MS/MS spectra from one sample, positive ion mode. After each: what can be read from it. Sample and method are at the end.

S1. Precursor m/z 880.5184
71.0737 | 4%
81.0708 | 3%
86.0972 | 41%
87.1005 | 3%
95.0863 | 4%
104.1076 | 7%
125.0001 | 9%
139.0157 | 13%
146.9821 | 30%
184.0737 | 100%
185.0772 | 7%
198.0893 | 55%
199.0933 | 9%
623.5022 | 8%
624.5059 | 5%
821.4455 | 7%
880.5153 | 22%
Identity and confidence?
Fragments with one fitting formula: 104.1076 C5H14NO+, 86.0972 C5H12N+. No confident formula. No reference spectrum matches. It comes off at 8.1 min.

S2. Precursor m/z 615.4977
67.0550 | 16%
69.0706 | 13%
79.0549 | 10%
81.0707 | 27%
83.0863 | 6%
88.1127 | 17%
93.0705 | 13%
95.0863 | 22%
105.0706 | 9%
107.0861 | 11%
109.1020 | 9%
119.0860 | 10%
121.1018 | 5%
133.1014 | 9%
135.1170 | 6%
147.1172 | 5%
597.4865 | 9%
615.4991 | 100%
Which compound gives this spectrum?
Likely formula C39H66O5 ([M+H]+, ion C39H67O5+). Estimated probability 0.83. It comes off at 7.3 min.
Assigned peaks: 615.4991 = C39H67O5+ precursor; 597.4865 = C39H65O4+; 147.1172 = C11H15+; 135.1170 = C10H15+; 133.1014 = C10H13+; 121.1018 = C9H13+; 119.0860 = C9H11+; 109.1020 = C8H13+; 107.0861 = C8H11+; 105.0706 = C8H9+; 95.0863 = C7H11+; 93.0705 = C7H9+; 83.0863 = C6H11+; 81.0707 = C6H9+; 79.0549 = C6H7+; 69.0706 = C5H9+; 67.0550 = C5H7+

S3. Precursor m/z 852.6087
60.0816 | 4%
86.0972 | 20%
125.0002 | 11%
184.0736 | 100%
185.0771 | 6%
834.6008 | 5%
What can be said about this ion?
Probably PC 40:5;O, C48H86NO9P, as [M+H]+. Estimated probability 0.73. It comes off at 5.7 min.
Assigned peaks: 834.6008 = C48H85NO8P+; 125.0002 = C2H6O4P+; 86.0972 = C5H12N+

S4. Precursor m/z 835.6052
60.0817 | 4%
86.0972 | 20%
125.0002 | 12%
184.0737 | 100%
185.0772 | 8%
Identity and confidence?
Probably PC 40:6, C48H84NO8P, as [M+H]+. The selected precursor is its M+1 isotope peak. Estimated probability 0.88. It comes off at 8.0 min.

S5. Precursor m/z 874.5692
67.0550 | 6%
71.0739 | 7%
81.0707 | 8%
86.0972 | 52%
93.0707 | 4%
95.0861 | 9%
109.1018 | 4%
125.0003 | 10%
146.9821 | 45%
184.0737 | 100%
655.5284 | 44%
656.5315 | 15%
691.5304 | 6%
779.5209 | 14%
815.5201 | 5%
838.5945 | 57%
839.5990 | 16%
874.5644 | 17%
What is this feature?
Losses from the precursor: HCl to 838.5945. Fragments with one fitting formula: 95.0861 C7H11+, 86.0972 C5H12N+, 81.0707 C6H9+, 67.0550 C5H7+. No confident formula. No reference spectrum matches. It comes off at 6.7 min.

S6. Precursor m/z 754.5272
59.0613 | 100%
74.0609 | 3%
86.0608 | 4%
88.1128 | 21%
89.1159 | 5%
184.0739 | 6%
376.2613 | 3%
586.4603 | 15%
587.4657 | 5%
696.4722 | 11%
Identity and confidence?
Fragments with one fitting formula: 88.1128 C5H14N+, 59.0613 C2H7N2+. No confident formula. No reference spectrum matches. It comes off at 9.2 min.

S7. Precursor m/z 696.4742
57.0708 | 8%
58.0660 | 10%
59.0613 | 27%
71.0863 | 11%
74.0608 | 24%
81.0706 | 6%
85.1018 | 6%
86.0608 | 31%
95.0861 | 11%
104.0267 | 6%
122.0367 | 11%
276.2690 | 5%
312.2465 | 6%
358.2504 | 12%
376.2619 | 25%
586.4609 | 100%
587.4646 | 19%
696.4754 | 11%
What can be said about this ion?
Fragments with one fitting formula: 95.0861 C7H11+, 86.0608 C4H8NO+, 85.1018 C6H13+, 81.0706 C6H9+, 74.0608 C3H8NO+, 71.0863 C5H11+, 59.0613 C2H7N2+, 58.0660 C3H8N+, 57.0708 C4H9+. No confident formula. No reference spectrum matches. It comes off at 9.2 min.

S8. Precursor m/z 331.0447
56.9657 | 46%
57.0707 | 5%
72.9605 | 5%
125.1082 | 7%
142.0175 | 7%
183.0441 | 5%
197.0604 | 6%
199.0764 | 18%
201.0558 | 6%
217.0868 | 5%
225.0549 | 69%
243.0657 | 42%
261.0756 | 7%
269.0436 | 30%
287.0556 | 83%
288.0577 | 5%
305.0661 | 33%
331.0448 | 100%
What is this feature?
Losses from the precursor: CO2 to 287.0556. Fragments with one fitting formula: 125.1082 C7H13N2+, 57.0707 C4H9+. No confident formula. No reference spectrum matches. It comes off at 6.1 min.

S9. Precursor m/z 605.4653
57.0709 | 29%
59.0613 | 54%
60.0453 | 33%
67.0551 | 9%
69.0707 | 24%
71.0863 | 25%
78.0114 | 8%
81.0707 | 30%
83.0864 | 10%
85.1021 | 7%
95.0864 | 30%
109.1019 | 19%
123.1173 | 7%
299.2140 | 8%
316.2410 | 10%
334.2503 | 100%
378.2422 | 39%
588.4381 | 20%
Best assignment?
Fragments with one fitting formula: 123.1173 C9H15+, 109.1019 C8H13+, 95.0864 C7H11+, 85.1021 C6H13+, 83.0864 C6H11+, 81.0707 C6H9+, 71.0863 C5H11+, 69.0707 C5H9+, 67.0551 C5H7+, 60.0453 C2H6NO+, 59.0613 C2H7N2+, 57.0709 C4H9+. Candidate ion formulas, none certain: C34H61N4O5+ (score 0.39, explains 100%); C39H61N2O3+ (score 0.31, explains 92%). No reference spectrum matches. It comes off at 8.6 min.

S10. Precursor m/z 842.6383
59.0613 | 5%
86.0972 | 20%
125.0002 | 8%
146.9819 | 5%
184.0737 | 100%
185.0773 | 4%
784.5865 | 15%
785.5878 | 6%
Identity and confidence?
Fragments with one fitting formula: 86.0972 C5H12N+, 59.0613 C2H7N2+. No confident formula. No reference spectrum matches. It comes off at 8.3 min.

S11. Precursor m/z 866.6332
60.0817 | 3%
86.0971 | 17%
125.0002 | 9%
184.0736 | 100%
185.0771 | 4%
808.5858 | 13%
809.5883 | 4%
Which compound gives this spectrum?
Tentative composition C49H89NO9P+. It comes off at 7.7 min.
Assigned peaks: 808.5858 = C46H83NO8P+; 125.0002 = C2H6O4P+; 86.0971 = C5H12N+

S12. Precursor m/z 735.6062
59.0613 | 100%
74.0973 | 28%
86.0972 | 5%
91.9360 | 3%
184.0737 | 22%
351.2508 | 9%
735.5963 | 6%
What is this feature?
Fragments with one fitting formula: 74.0973 C4H12N+, 59.0613 C2H7N2+. Candidate ion formulas, none certain: C40H83N2O9+ (score 0.10, explains 91%); C40H84N2O7P+ (score 0.09, explains 95%). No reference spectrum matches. It comes off at 9.5 min.

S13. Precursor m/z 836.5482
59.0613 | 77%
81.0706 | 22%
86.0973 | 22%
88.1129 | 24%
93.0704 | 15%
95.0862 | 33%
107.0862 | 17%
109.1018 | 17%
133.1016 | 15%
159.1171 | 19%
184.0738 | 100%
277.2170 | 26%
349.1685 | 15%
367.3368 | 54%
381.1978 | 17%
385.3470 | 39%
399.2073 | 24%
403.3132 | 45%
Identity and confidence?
Fragments with one fitting formula: 159.1171 C12H15+, 133.1016 C10H13+, 109.1018 C8H13+, 107.0862 C8H11+, 95.0862 C7H11+, 93.0704 C7H9+, 88.1129 C5H14N+, 86.0973 C5H12N+, 81.0706 C6H9+, 59.0613 C2H7N2+. No confident formula. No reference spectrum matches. It comes off at 10.7 min.

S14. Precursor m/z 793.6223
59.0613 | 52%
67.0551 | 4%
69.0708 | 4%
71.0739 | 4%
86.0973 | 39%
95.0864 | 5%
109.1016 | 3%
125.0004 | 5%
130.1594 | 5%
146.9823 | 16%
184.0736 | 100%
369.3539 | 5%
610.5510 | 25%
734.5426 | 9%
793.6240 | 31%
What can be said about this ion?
Tentative composition C44H87N2NaO6P+. This ion alone may not settle the call. Estimated probability 0.81. It comes off at 9.7 min.
Assigned peaks: 793.6240 = C44H87N2NaO6P+ precursor; 369.3539 = C27H45+; 146.9823 = C2H5NaO4P+; 130.1594 = C8H20N+; 95.0864 = C7H11+; 86.0973 = C5H12N+; 69.0708 = C5H9+; 59.0613 = C2H7N2+

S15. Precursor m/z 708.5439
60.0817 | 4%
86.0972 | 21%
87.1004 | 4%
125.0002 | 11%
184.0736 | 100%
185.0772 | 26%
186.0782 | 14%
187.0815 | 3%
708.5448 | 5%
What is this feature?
Probably PC 30:0, C38H76NO8P, as [M+H]+. The selected precursor is its M+2 isotope peak. Estimated probability 0.74. It comes off at 6.9 min.

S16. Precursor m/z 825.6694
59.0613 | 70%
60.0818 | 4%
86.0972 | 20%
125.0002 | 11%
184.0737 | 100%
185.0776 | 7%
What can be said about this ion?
Fragments with one fitting formula: 86.0972 C5H12N+, 59.0613 C2H7N2+. No confident formula. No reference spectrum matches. It comes off at 10.3 min.

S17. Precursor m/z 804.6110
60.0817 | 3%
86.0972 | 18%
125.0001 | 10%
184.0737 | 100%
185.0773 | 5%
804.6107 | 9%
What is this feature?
Likely formula C44H86NO9P ([M+H]+, ion C44H87NO9P+). Likely class: Glycerophospholipids. Estimated probability 0.74. It comes off at 8.6 min.
Assigned peaks: 804.6107 = C44H87NO9P+ precursor; 125.0001 = C2H6O4P+; 86.0972 = C5H12N+

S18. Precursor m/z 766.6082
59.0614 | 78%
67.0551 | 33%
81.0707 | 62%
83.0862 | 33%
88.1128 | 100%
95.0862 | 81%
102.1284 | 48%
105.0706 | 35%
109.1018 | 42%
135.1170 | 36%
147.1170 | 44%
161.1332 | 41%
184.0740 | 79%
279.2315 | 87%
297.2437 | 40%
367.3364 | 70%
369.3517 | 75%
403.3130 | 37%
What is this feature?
Fragments with one fitting formula: 161.1332 C12H17+, 147.1170 C11H15+, 135.1170 C10H15+, 109.1018 C8H13+, 105.0706 C8H9+, 102.1284 C6H16N+, 95.0862 C7H11+, 88.1128 C5H14N+, 83.0862 C6H11+, 81.0707 C6H9+, 67.0551 C5H7+, 59.0614 C2H7N2+. No confident formula. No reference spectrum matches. It comes off at 10.4 min.

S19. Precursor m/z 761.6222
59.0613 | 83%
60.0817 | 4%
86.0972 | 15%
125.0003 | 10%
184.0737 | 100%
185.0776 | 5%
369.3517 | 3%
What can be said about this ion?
Fragments with one fitting formula: 86.0972 C5H12N+, 59.0613 C2H7N2+. No confident formula. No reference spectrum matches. It comes off at 10.6 min.

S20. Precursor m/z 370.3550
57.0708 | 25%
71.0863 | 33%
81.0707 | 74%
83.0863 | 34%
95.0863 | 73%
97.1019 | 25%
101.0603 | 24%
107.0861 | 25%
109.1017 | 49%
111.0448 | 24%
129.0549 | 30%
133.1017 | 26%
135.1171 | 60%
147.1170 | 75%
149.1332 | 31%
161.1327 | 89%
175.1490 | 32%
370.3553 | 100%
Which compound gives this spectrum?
Fragments with one fitting formula: 161.1327 C12H17+, 149.1332 C11H17+, 147.1170 C11H15+, 135.1171 C10H15+, 133.1017 C10H13+, 109.1017 C8H13+, 107.0861 C8H11+, 97.1019 C7H13+, 95.0863 C7H11+, 83.0863 C6H11+, 81.0707 C6H9+, 71.0863 C5H11+, 57.0708 C4H9+. No confident formula. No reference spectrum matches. It comes off at 8.9 min.

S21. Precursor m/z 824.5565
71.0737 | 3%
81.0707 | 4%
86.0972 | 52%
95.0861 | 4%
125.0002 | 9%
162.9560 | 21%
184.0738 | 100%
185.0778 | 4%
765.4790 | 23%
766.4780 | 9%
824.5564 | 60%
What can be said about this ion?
Probably PC 36:2, C44H84NO8P, as [M+K]+. This ion alone may not settle the call. Estimated probability 0.85. It comes off at 9.0 min.
Assigned peaks: 824.5564 = C44H84KNO8P+ precursor; 766.4780 = C40H74KNO8P+; 162.9560 = C2H5KO4P+; 86.0972 = C5H12N+; 81.0707 = C6H9+

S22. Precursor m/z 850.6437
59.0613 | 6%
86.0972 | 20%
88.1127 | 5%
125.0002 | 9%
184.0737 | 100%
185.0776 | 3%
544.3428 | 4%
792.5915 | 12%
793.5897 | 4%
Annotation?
Fragments with one fitting formula: 86.0972 C5H12N+, 59.0613 C2H7N2+. No confident formula. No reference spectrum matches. It comes off at 8.0 min.

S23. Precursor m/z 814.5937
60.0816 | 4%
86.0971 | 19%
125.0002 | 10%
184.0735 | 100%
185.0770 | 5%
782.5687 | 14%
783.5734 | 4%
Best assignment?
Losses from the precursor: CH4O to 782.5687. Fragments with one fitting formula: 86.0971 C5H12N+. No confident formula. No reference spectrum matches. It comes off at 5.6 min.

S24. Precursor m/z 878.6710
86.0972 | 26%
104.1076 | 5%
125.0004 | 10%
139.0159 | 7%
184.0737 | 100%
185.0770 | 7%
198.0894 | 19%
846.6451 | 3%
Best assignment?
Likely formula C51H92NO8P ([M+H]+, ion C51H93NO8P+). Estimated probability 0.84. It comes off at 7.5 min.
Assigned peaks: 198.0894 = C6H17NO4P+; 139.0159 = C3H8O4P+; 125.0004 = C2H6O4P+; 104.1076 = C5H14NO+; 86.0972 = C5H12N+

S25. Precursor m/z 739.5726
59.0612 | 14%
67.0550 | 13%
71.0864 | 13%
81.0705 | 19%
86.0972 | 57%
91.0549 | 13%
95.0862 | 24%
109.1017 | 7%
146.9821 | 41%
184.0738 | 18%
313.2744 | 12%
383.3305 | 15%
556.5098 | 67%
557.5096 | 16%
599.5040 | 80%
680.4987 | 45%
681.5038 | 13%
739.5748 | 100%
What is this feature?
Ion formula C40H81N2NaO6P+; adduct and structure open. Likely class: Sphingolipids. Estimated probability 0.92. It comes off at 7.7 min.
Assigned peaks: 739.5748 = C40H81N2NaO6P+ precursor; 680.4987 = C37H72NNaO6P+; 146.9821 = C2H5NaO4P+; 109.1017 = C8H13+; 95.0862 = C7H11+; 91.0549 = C7H7+; 86.0972 = C5H12N+; 81.0705 = C6H9+; 71.0864 = C5H11+; 67.0550 = C5H7+; 59.0612 = C2H7N2+

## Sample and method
Species: Homo sapiens
Study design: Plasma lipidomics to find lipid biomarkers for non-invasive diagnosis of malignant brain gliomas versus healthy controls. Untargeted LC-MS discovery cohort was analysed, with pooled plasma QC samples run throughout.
Material: plasma
Extract: chloroform/methanol (2:1)
Project: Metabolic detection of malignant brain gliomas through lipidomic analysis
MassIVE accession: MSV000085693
